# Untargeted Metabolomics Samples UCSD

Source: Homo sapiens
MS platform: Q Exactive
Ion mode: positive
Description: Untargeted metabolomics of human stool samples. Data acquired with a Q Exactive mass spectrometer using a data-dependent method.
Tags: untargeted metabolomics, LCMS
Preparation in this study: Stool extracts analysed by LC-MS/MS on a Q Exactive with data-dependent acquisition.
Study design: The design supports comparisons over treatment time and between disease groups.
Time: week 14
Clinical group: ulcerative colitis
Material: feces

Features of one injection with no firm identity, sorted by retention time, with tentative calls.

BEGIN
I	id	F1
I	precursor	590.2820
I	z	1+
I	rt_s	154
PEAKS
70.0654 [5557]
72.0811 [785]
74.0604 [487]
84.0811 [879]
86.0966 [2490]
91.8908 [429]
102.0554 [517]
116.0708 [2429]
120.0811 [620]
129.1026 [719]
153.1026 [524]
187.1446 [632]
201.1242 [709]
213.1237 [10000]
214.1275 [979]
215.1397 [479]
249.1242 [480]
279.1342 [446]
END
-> Ion formula probably C26H41N5NaO9+. Another ion of the same compound would help confirm this. Confidence 0.59.
Peaks:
- 70.0654 C4H8N+
- 72.0811 C4H10N+
- 74.0604 C3H8NO+
- 84.0811 C5H10N+
- 86.0966 C5H12N+
- 102.0554 C4H8NO2+
- 116.0708 C5H10NO2+
- 120.0811 C8H10N+
- 129.1026 C6H13N2O+
- 153.1026 C8H13N2O+
- 187.1446 C9H19N2O2+
- 201.1242 C9H17N2O3+
- 213.1237 C10H17N2O3+
- 215.1397 C10H19N2O3+
- 249.1242 C13H17N2O3+
- 279.1342 C14H19N2O4+

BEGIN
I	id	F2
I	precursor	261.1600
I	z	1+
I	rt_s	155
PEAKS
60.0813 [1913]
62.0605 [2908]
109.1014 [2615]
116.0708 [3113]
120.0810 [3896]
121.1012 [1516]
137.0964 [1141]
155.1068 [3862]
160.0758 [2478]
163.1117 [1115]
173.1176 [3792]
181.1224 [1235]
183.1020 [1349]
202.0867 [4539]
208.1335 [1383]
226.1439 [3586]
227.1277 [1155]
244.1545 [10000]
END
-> Composition C15H21N2O2+; not identified further. This scan alone may not settle the call. Confidence 0.94.
Peaks:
- 60.0813 C3H10N+
- 62.0605 C2H8NO+
- 109.1014 C8H13+
- 116.0708 C5H10NO2+
- 120.0810 C8H10N+
- 121.1012 C9H13+
- 137.0964 C9H13O+
- 155.1068 C9H15O2+
- 160.0758 C10H10NO+
- 163.1117 C11H15O+ (loss of C4H6N2O)
- 181.1224 C11H17O2+ (loss of C4H4N2)
- 202.0867 C12H12NO2+ (loss of C3H9N)
- 208.1335 C12H18NO2+ (loss of C3H3N)

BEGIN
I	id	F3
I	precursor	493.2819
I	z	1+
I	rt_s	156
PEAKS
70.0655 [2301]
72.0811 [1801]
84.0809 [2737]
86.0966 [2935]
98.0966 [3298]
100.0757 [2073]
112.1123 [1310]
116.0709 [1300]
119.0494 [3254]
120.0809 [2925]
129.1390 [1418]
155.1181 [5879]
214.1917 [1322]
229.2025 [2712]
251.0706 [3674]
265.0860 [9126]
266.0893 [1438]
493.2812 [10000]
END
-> Ion C28H37N4O4+, likely [M+H]+ of C28H36N4O4; structure open. Confidence 0.70.
Peaks:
- 70.0655 C4H8N+
- 72.0811 C4H10N+
- 84.0809 C5H10N+
- 86.0966 C5H12N+
- 98.0966 C6H12N+
- 100.0757 C5H10NO+
- 112.1123 C7H14N+
- 116.0709 C5H10NO2+
- 119.0494 C8H7O+
- 120.0809 C8H10N+
- 129.1390 C7H17N2+
- 155.1181 C8H15N2O+
- 214.1917 C11H24N3O+
- 229.2025 C11H25N4O+
- 251.0706 C16H11O3+
- 265.0860 C17H13O3+
- 493.2812 C28H37N4O4+ (precursor)
Structure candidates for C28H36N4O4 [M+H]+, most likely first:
- O=C1C2c3cc(ccc3OC2c2ccc(O)cc2)C2CC(O)=NCCCN1CCCCNCCCN2 0.24
- O=C1CC2NCCCNCCCCN(CCCN1)C(=O)C=Cc1ccc(O)c(c1)Oc1ccc2cc1 0.20
- O=C1CC2NCCCNCCCCN(CCCN1)C(=O)C1c3c(cccc32)OC1c1ccc(O)cc1 0.06
- O=C1CC2NCCCCNCCCN(CCCN1)C(=O)C1c3cc2ccc3OC1c1ccc(O)cc1 0.03
- other 0.47

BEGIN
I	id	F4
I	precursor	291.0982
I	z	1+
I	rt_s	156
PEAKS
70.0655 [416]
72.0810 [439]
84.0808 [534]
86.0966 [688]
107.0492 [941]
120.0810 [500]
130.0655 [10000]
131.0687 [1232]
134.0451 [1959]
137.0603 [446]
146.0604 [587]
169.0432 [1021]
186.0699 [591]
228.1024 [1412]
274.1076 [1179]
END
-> [M+H]+ of C14H14N2O5, probably Indole-3-acetyl-L-aspartic acid, O=C(O)CC(NC(=O)Cc1c[nH]c2ccccc12)C(=O)O. Likely class: Carboxylic acids and derivatives. Confidence 0.87.
Peaks:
- 70.0655 C4H8N+
- 72.0810 C4H10N+
- 84.0808 C5H10N+
- 107.0492 C7H7O+
- 120.0810 C8H10N+
- 130.0655 C9H8N+ indolylmethyl (quinolinium)
- 134.0451 C4H8NO4+
- 137.0603 C8H9O2+
- 146.0604 C9H8NO+
Structure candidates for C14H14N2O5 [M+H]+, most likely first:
- Indole-3-acetyl-L-aspartic acid, O=C(O)CC(NC(=O)Cc1c[nH]c2ccccc12)C(=O)O 0.87
- other 0.13

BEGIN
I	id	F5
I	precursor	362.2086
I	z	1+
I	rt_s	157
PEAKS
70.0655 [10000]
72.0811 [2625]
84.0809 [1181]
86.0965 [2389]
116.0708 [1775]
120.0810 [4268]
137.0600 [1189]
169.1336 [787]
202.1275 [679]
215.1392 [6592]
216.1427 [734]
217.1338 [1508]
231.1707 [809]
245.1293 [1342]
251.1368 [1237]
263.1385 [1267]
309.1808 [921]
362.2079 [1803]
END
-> Ion C19H28N3O4+, likely [M+H]+ of C19H27N3O4; structure open. Confidence 0.77.
Peaks:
- 70.0655 C4H8N+
- 72.0811 C4H10N+
- 84.0809 C5H10N+
- 86.0965 C5H12N+
- 116.0708 C5H10NO2+
- 120.0810 C8H10N+
- 137.0600 C8H9O2+
- 169.1336 C9H17N2O+
- 215.1392 C10H19N2O3+
- 217.1338 C13H17N2O+
- 231.1707 C11H23N2O3+
- 245.1293 C14H17N2O2+
- 263.1385 C14H19N2O3+ (loss of C5H9NO)
- 309.1808 C16H25N2O4+ (loss of C3H3N)
- 362.2079 C19H28N3O4+ (precursor)
Structure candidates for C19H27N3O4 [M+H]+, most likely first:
- Pro-Phe-Val, CC(C)C(NC(=O)C(Cc1ccccc1)NC(=O)C1CCCN1)C(=O)O 0.09
- Phe-Pro-Val, CC(C)C(NC(=O)C1CCCN1C(=O)C(N)Cc1ccccc1)C(=O)O 0.03
- other 0.88

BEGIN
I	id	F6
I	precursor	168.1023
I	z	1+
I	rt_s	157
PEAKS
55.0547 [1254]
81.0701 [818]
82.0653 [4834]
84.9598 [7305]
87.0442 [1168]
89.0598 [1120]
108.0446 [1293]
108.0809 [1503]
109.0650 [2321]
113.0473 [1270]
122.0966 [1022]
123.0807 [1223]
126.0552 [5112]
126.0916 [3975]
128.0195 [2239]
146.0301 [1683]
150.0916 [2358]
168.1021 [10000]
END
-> Composition C9H14NO2+; not identified further. Confidence 0.99.
Peaks:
- 55.0547 C4H7+
- 81.0701 C6H9+ (loss of C3H5NO2)
- 82.0653 C5H8N+ (loss of C4H6O2)
- 87.0442 C4H7O2+ (loss of C5H7N)
- 108.0446 C6H6NO+ (loss of C3H8O)
- 108.0809 C7H10N+ (loss of C2H4O2)
- 109.0650 C7H9O+ (loss of C2H5NO)
- 122.0966 C8H12N+ (loss of CH2O2)
- 123.0807 C8H11O+ (loss of CH3NO)
- 126.0552 C6H8NO2+ (loss of C3H6)
- 126.0916 C7H12NO+ (loss of C2H2O)
- 150.0916 C9H12NO+ (loss of H2O)
- 168.1021 C9H14NO2+ (precursor)

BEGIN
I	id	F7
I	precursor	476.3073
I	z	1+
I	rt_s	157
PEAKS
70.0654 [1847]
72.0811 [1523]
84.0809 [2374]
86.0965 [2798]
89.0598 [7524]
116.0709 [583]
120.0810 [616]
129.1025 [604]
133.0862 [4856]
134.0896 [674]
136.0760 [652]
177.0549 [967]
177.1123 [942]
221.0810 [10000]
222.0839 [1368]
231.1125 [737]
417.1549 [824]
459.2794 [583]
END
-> Ion formula probably C20H46NO11+. Confidence 0.89.
Peaks:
- 89.0598 C4H9O2+
- 133.0862 C6H13O3+
- 177.0549 C10H9O3+
- 177.1123 C8H17O4+
- 221.0810 C12H13O4+
- 459.2794 C20H43O11+ (loss of NH3)

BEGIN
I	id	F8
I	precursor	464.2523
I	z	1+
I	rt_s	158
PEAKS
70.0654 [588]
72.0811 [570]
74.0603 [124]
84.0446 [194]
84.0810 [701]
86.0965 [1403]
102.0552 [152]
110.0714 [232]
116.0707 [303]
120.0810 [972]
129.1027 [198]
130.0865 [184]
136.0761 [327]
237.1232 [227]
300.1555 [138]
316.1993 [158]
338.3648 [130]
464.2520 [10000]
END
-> Ion C25H35N3NaO4+, likely [M+Na]+ of C25H35N3O4; structure open. Another ion of the same compound would help confirm this. Confidence 0.87.
Peaks:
- 70.0654 C4H8N+
- 72.0811 C4H10N+
- 74.0603 C3H8NO+
- 84.0446 C4H6NO+
- 84.0810 C5H10N+
- 86.0965 C5H12N+
- 102.0552 C4H8NO2+
- 110.0714 C5H8N3+
- 116.0707 C5H10NO2+
- 120.0810 C8H10N+
- 129.1027 C6H13N2O+
- 130.0865 C6H12NO2+
- 136.0761 C8H10NO+
- 237.1232 C12H17N2O3+
- 316.1993 C16H27N3NaO2+
- 464.2520 C25H35N3NaO4+ (precursor)

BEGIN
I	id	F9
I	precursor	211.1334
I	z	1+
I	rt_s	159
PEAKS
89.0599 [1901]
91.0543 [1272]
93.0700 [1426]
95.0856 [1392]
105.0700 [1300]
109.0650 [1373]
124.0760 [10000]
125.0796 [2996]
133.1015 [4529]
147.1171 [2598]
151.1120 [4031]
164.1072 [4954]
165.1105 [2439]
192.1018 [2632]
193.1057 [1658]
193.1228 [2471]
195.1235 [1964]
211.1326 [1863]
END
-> Mass differences fit H2O to 193.1228, C2H4O2 to 151.1120, CH2O2 + H2O to 147.1171. Fragments with one fitting formula: 164.1072 C10H14NO+, 151.1120 C10H15O+, 147.1171 C11H15+, 133.1015 C10H13+, 109.0650 C7H9O+, 105.0700 C8H9+, 95.0856 C7H11+, 93.0700 C7H9+, 91.0543 C7H7+, 89.0599 C4H9O2+. Commonly read as 89.0599 (polyethylene glycol unit), though other structures fit.

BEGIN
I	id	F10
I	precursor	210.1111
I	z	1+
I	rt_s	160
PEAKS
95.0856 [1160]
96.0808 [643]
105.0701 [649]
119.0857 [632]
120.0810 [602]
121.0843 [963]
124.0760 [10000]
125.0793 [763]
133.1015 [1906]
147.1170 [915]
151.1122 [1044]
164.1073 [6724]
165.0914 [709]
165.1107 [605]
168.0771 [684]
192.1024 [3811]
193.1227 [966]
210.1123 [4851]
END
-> Fragments with one fitting formula: 168.0771 C7H10N3O2+, 164.1073 C10H14NO+, 151.1122 C10H15O+, 147.1170 C11H15+, 133.1015 C10H13+, 124.0760 C7H10NO+, 120.0810 C8H10N+, 119.0857 C9H11+, 105.0701 C8H9+, 96.0808 C6H10N+, 95.0856 C7H11+.

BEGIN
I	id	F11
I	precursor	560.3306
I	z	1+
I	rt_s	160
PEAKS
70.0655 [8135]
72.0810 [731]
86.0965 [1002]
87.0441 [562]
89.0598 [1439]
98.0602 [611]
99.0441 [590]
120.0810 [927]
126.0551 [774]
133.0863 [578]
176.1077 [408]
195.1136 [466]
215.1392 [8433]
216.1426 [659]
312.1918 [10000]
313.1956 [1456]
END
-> Ion formula probably C24H50NO13+. This scan alone may not settle the call. Some main peaks are unassigned, so the spectrum may be mixed.

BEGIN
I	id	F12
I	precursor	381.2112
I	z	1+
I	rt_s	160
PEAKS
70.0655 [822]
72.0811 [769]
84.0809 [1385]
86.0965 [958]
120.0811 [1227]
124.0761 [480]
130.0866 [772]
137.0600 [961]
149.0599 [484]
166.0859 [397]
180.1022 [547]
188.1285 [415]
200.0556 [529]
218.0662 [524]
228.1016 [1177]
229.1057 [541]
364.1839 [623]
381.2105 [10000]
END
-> Ion C16H30N4NaO5+, likely [M+Na]+ of C16H30N4O5; structure open. This scan alone may not settle the call. Confidence 0.70.
Peaks:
- 70.0655 C4H8N+
- 72.0811 C4H10N+
- 84.0809 C5H10N+
- 86.0965 C5H12N+
- 120.0811 C8H10N+
- 124.0761 C7H10NO+
- 130.0866 C6H12NO2+
- 137.0600 C8H9O2+
- 149.0599 C9H9O2+
- 166.0859 C9H12NO2+
- 180.1022 C10H14NO2+
- 188.1285 C9H18NO3+
- 200.0556 C8H10NO5+
- 228.1016 C14H14NO2+
- 364.1839 C16H27N3NaO5+ (loss of NH3)
- 381.2105 C16H30N4NaO5+ (precursor)

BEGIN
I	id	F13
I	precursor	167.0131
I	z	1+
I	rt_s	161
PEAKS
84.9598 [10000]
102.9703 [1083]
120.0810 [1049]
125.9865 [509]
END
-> Probably not a sample metabolite as such: calcium adduct ion, CaC5H7N2O2+. Confidence 0.86.

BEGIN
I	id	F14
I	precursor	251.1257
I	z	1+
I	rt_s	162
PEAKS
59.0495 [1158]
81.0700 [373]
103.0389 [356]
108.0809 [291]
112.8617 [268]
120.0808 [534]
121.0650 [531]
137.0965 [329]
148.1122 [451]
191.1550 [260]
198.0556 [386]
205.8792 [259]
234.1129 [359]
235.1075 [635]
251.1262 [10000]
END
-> Fragments with one fitting formula: 148.1122 C10H14N+, 137.0965 C9H13O+, 120.0808 C8H10N+, 108.0809 C7H10N+, 103.0389 C4H7O3+, 81.0700 C6H9+, 59.0495 C3H7O+. Commonly read as 120.0808 (phenylalanine immonium), though other structures fit.

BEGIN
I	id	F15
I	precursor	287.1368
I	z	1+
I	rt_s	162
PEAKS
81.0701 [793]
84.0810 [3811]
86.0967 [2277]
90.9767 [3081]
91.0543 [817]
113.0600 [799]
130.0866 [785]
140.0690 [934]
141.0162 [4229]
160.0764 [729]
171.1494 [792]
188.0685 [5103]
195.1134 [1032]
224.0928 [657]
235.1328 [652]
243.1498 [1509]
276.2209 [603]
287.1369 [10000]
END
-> Ion C14H20N2NaO3+, likely [M+Na]+ of C14H20N2O3; structure open. Confidence 0.84.
Peaks:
- 81.0701 C6H9+
- 84.0810 C5H10N+
- 86.0967 C5H12N+
- 91.0543 C7H7+
- 113.0600 C6H9O2+
- 130.0866 C6H12NO2+
- 140.0690 C5H11NNaO2+
- 160.0764 C10H10NO+
- 188.0685 C9H11NNaO2+ (loss of C5H9NO)
- 195.1134 C10H15N2O2+ (loss of C4H5NaO)
- 235.1328 C14H19O3+ (loss of HN2Na)
- 287.1369 C14H20N2NaO3+ (precursor)
Structure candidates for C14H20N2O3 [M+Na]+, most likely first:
- Vorinostat, O=C(CCCCCCC(=O)Nc1ccccc1)NO 0.36
- Phenylalanylvaline, CC(C)C(NC(=O)C(N)Cc1ccccc1)C(=O)O 0.13
- Valylphenylalanine, CC(C)C(N)C(=O)NC(Cc1ccccc1)C(=O)O 0.11
- other 0.40

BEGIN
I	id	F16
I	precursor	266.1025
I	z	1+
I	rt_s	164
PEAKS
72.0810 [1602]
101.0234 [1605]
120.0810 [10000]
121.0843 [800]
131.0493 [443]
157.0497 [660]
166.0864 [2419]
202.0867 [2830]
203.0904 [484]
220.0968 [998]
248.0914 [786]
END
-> [M+H]+ of C13H15NO5, probably N-succinyl-phenylalanine, O=C(O)CCC(=O)NC(Cc1ccccc1)C(=O)O. Likely class: Carboxylic acids and derivatives. Confidence 0.73.
Peaks:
- 72.0810 C4H10N+
- 101.0234 C4H5O3+
- 120.0810 C8H10N+ phenylalanine immonium
- 131.0493 C9H7O+
- 157.0497 C7H9O4+
- 166.0864 C9H12NO2+
- 202.0867 C12H12NO2+ (loss of CH2O2 + H2O)
- 220.0968 C12H14NO3+ (loss of CH2O2)
- 248.0914 C13H14NO4+ (loss of H2O)
Structure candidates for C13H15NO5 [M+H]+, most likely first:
- N-succinyl-phenylalanine, O=C(O)CCC(=O)NC(Cc1ccccc1)C(=O)O 0.73
- other 0.27

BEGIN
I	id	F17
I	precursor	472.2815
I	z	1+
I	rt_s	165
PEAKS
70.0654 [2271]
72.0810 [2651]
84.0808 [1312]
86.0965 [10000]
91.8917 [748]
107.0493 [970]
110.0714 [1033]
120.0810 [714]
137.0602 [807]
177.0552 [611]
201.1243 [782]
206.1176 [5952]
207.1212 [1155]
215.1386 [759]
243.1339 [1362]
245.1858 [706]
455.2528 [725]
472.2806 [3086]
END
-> Ion C26H38N3O5+, likely [M+H]+ of C26H37N3O5; structure open. Likely class: Phenols. This scan alone may not settle the call. Confidence 0.82.
Peaks:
- 70.0654 C4H8N+
- 72.0810 C4H10N+
- 84.0808 C5H10N+
- 86.0965 C5H12N+
- 107.0493 C7H7O+
- 110.0714 C5H8N3+
- 120.0810 C8H10N+
- 137.0602 C8H9O2+
- 177.0552 C10H9O3+
- 201.1243 C9H17N2O3+
- 206.1176 C12H16NO2+
- 215.1386 C10H19N2O3+
- 243.1339 C11H19N2O4+
- 245.1858 C12H25N2O3+
- 472.2806 C26H38N3O5+ (precursor)
Structure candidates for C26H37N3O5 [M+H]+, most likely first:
- COc1cc(CCC(=O)NCCCCNCCCNC(=O)CCc2ccc(O)cc2)ccc1O (in silico) 0.15
- other 0.85

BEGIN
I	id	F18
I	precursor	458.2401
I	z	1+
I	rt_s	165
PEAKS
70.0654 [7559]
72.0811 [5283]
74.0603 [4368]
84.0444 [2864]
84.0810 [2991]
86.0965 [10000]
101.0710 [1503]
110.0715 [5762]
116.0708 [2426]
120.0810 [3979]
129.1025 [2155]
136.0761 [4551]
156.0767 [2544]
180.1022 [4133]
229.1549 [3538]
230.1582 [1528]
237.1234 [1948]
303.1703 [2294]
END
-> Formula candidates: C23H32N5O5+ (97% of fragment height). Fragments with one fitting formula: 156.0767 C6H10N3O2+, 136.0761 C8H10NO+, 129.1025 C6H13N2O+, 120.0810 C8H10N+, 116.0708 C5H10NO2+, 110.0715 C5H8N3+, 101.0710 C4H9N2O+, 86.0965 C5H12N+, 84.0810 C5H10N+, 84.0444 C4H6NO+, 74.0603 C3H8NO+, 72.0811 C4H10N+, 70.0654 C4H8N+. Commonly read as 136.0761 (tyrosine immonium), 120.0810 (phenylalanine immonium), 110.0715 (histidine immonium), though other structures fit.

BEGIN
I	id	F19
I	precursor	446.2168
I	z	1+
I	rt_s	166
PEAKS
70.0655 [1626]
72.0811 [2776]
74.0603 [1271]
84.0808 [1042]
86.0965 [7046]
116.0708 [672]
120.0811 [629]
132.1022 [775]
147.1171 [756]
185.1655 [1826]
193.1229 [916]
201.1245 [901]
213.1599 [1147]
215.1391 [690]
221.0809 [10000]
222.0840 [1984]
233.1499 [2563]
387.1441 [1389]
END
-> Mass differences fit C3H9N to 387.1441. Fragments with one fitting formula: 147.1171 C11H15+, 132.1022 C6H14NO2+, 120.0811 C8H10N+, 116.0708 C5H10NO2+, 86.0965 C5H12N+, 84.0808 C5H10N+, 74.0603 C3H8NO+, 72.0811 C4H10N+, 70.0655 C4H8N+. Commonly read as 86.0965 (leucine or isoleucine immonium), 70.0655 (proline immonium), though other structures fit.

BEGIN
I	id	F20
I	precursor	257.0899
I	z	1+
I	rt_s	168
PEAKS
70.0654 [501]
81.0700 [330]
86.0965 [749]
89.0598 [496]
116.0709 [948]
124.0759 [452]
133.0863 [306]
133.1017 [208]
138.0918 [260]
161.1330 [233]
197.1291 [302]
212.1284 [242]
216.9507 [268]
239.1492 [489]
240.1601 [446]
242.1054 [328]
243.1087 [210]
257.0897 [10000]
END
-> Composition C12H14N2NaO3+; not identified further. Another ion of the same compound would help confirm this.

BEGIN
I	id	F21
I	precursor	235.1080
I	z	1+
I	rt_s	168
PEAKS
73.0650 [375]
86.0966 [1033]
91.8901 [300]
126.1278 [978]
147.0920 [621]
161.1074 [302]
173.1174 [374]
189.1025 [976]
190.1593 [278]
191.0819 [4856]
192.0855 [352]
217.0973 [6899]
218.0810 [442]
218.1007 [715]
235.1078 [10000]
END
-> [M+H]+ of C12H14N2O3; best candidate, uncertain: 4-(2-hydroxyethyl)-6,7-dimethyl-1H-quinoxaline-2,3-dione, Cc1cc2[nH]c(=O)c(=O)n(CCO)c2cc1C. Confidence 0.53.
Peaks:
- 73.0650 C4H9O+
- 147.0920 C9H11N2+ (loss of C3H4O3)
- 161.1074 C10H13N2+ (loss of C2H2O3)
- 189.1025 C11H13N2O+ (loss of CH2O2)
- 191.0819 C10H11N2O2+ (loss of C2H4O)
- 217.0973 C12H13N2O2+ (loss of H2O)
- 218.0810 C12H12NO3+ (loss of NH3)
- 235.1078 C12H15N2O3+ (precursor)
Structure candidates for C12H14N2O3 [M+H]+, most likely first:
- 4-(2-hydroxyethyl)-6,7-dimethyl-1H-quinoxaline-2,3-dione, Cc1cc2[nH]c(=O)c(=O)n(CCO)c2cc1C 0.53
- other 0.47

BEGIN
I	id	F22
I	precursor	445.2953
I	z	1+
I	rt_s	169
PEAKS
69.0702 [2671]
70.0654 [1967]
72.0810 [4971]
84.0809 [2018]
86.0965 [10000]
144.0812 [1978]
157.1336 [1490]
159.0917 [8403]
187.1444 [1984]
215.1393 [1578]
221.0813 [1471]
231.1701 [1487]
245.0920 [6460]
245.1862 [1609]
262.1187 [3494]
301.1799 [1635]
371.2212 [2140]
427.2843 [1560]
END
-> Mass differences fit H2O to 427.2843. Fragments with one fitting formula: 159.0917 C10H11N2+, 157.1336 C8H17N2O+, 144.0812 C10H10N+, 86.0965 C5H12N+, 84.0809 C5H10N+, 72.0810 C4H10N+, 70.0654 C4H8N+, 69.0702 C5H9+. Commonly read as 159.0917 (tryptophan immonium), 86.0965 (leucine or isoleucine immonium), 84.0809 (lysine or pipecolate immonium), though other structures fit.

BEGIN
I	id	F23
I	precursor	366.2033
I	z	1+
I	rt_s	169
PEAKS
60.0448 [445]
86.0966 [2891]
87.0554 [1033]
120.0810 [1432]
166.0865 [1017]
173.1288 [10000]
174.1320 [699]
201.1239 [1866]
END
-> [M+H]+ of C18H27N3O5; a weak lead is Ser-Leu-Phe, CC(C)CC(NC(=O)C(N)CO)C(=O)NC(Cc1ccccc1)C(=O)O or something close to it. Confidence 0.53.
Peaks:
- 60.0448 C2H6NO+
- 86.0966 C5H12N+
- 87.0554 C3H7N2O+
- 120.0810 C8H10N+
- 166.0865 C9H12NO2+
- 173.1288 C8H17N2O2+
- 201.1239 C9H17N2O3+
Structure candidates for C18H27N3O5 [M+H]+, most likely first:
- Ser-Leu-Phe, CC(C)CC(NC(=O)C(N)CO)C(=O)NC(Cc1ccccc1)C(=O)O 0.26
- Ser-Ile-Phe, CCC(C)C(NC(=O)C(N)CO)C(=O)NC(Cc1ccccc1)C(=O)O 0.07
- other 0.67

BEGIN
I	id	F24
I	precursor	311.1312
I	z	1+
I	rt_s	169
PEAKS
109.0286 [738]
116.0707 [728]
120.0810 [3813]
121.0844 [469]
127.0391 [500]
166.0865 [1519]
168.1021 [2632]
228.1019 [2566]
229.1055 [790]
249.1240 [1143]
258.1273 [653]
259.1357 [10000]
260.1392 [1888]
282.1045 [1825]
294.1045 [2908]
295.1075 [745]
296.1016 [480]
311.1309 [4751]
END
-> [M+H]+ of C19H19ClN2; best candidate, uncertain: Desloratadine, Clc1ccc2c(c1)CCc1cccnc1C2=C1CCNCC1. Likely class: Benzazepines. Confidence 0.56.
Peaks:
- 120.0810 C8H10N+
- 259.1357 C19H17N+•
- 282.1045 C18H17ClN+ (loss of CH3N)
- 294.1045 C19H17ClN+ (loss of NH3)
- 311.1309 C19H20ClN2+ (precursor)
Structure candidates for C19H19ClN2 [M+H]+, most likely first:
- Desloratadine, Clc1ccc2c(c1)CCc1cccnc1C2=C1CCNCC1 0.56
- Clc1ccc2c(c1)CCc1cccnc1C2C1=CCNCC1 0.09
- Clc1cccc2c1CCc1cccnc1C2=C1CCNCC1 0.08
- Clc1ccc2c(c1)C(=C1CCNCC1)c1ncccc1CC2 0.07
- Clc1ccc2c(c1)CCc1ccncc1C2=C1CCNCC1 0.04
- other 0.16

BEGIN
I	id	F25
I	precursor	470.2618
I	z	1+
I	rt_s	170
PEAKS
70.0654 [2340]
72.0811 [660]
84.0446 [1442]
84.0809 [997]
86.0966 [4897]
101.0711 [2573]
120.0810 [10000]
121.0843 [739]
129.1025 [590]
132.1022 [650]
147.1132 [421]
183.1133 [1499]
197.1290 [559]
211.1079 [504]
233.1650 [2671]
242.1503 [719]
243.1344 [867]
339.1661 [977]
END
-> Ion C21H36N5O7+, likely [M+H]+ of C21H35N5O7; structure open. Likely class: Polypeptides. This scan alone may not settle the call. Confidence 0.87.
Peaks:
- 70.0654 C4H8N+
- 72.0811 C4H10N+
- 84.0446 C4H6NO+
- 84.0809 C5H10N+
- 86.0966 C5H12N+
- 101.0711 C4H9N2O+
- 120.0810 C8H10N+
- 129.1025 C6H13N2O+
- 132.1022 C6H14NO2+
- 147.1132 C6H15N2O2+
- 183.1133 C9H15N2O2+
- 197.1290 C10H17N2O2+
- 211.1079 C10H15N2O3+
- 233.1650 C14H21N2O+
- 242.1503 C11H20N3O3+
- 243.1344 C11H19N2O4+
- 339.1661 C15H23N4O5+
